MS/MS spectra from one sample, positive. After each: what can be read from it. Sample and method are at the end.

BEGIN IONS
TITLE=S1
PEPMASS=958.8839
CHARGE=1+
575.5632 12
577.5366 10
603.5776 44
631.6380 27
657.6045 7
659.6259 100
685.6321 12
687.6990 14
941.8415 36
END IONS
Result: Tentative composition C61H116NO6+. Retention 29.1 min.

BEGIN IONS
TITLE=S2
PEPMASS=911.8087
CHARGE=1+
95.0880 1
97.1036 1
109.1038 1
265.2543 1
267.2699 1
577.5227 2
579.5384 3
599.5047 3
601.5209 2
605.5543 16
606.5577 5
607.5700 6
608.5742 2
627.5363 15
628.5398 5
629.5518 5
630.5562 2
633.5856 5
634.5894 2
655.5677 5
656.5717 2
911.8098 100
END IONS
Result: C57H108NaO6+; most likely C57H108O6 as [M+Na]+. No structure assigned. Estimated probability 0.87. Retention 29.1 min.
Fragment ions: 911.8098 C57H108NaO6+ precursor | 655.5677 C41H76NaO4+ | 633.5856 C41H77O4+ | 627.5363 C39H72NaO4+ | 607.5700 C39H75O4+ | 605.5543 C39H73O4+ | 599.5047 C37H68NaO4+ | 579.5384 C37H71O4+ | 577.5227 C37H69O4+ | 267.2699 C18H35O+ | 265.2543 C18H33O+

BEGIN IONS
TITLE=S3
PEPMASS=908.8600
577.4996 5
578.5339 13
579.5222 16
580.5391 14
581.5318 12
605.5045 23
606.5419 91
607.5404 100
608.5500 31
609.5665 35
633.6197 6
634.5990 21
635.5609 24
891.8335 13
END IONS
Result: Tentative composition C57H112NO6+. What was isolated is the M+2 isotope of that ion. Retention 29.2 min.

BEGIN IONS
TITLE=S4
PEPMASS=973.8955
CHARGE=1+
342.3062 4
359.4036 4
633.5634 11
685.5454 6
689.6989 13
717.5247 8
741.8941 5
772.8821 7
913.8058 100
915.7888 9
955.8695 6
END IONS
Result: Tentative composition C61H117N2O6+. Another ion of the same compound would help confirm this. Retention 29.2 min.

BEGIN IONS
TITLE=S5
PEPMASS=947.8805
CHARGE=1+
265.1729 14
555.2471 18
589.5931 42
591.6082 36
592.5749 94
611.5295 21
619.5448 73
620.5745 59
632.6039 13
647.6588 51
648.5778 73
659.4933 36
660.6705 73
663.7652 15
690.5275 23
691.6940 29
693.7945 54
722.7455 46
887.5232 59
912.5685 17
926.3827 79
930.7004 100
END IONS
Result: Tentative composition C59H115N2O6+. Another ion of the same compound would help confirm this. Retention 29.2 min.

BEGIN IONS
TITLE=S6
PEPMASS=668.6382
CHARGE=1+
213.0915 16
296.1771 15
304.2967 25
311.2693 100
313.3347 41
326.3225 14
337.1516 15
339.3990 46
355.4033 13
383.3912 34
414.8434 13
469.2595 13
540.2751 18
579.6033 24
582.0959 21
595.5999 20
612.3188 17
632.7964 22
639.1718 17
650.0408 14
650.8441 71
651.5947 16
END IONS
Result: Tentative composition C45H82NO2+. A better scan would help confirm this. Retention 29.2 min.

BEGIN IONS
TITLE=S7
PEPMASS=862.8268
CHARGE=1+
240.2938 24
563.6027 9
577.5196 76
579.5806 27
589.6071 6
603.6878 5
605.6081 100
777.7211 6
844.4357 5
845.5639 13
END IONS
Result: Tentative composition C55H108NO5+. Retention 29.3 min.

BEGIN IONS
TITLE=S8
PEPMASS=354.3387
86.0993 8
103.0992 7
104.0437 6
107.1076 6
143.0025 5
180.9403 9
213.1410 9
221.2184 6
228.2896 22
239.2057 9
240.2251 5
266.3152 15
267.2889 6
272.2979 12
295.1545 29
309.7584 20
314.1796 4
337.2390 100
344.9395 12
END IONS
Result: Tentative composition C22H44NO2+. Some main peaks are unassigned, so the spectrum may be mixed. Retention 29.3 min.

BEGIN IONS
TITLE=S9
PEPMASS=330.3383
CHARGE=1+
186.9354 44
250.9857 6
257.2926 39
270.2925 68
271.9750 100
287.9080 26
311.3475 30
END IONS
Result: Ion formula C20H44NO2+; adduct and structure open. Some main peaks are unassigned, so the spectrum may be mixed. Retention 29.3 min.

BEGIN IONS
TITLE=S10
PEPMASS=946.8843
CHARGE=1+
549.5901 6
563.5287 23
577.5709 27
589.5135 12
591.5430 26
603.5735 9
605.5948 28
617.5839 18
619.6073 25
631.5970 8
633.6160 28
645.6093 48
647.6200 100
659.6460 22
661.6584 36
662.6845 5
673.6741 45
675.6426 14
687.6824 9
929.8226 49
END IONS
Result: Tentative composition C60H116NO6+. Retention 29.4 min.

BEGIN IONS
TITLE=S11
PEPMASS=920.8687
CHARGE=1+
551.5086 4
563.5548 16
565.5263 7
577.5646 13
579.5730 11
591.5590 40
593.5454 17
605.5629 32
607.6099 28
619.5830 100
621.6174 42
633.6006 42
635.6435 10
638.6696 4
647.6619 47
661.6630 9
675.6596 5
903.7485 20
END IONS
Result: Tentative composition C58H114NO6+. Retention 29.4 min.

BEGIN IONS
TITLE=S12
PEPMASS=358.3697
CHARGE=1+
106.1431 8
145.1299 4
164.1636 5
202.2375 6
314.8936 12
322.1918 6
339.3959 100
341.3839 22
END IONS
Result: Tentative composition C22H48NO2+. Retention 29.4 min.

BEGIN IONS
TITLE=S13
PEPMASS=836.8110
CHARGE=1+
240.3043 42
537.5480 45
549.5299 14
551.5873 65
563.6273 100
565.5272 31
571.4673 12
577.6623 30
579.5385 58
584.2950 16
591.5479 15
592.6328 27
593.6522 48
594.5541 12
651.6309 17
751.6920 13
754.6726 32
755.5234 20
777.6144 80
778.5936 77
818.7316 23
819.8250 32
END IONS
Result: Tentative composition C53H106NO5+. Retention 29.4 min.

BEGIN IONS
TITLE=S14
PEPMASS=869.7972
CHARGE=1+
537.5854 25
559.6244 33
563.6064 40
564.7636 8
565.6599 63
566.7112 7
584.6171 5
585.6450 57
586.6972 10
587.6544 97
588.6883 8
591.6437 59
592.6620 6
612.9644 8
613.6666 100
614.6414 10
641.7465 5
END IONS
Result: Tentative composition C55H106NaO5+. Another ion of the same compound would help confirm this. Retention 29.4 min.

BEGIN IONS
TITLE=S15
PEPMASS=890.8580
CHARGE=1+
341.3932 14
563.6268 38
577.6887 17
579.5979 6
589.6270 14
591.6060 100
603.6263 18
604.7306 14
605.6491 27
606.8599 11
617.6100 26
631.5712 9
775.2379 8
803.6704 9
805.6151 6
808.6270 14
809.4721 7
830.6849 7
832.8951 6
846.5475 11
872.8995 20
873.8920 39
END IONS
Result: Tentative composition C57H112NO5+. A better scan would help confirm this. Retention 29.4 min.

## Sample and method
Sample origin: Homo sapiens
Acquired on: LTQ Orbitrap Velos
Sample metadata: treatment: viral protein NSP5 plasmid; strain: HEK293T; time: 48 h; material: cells
Study: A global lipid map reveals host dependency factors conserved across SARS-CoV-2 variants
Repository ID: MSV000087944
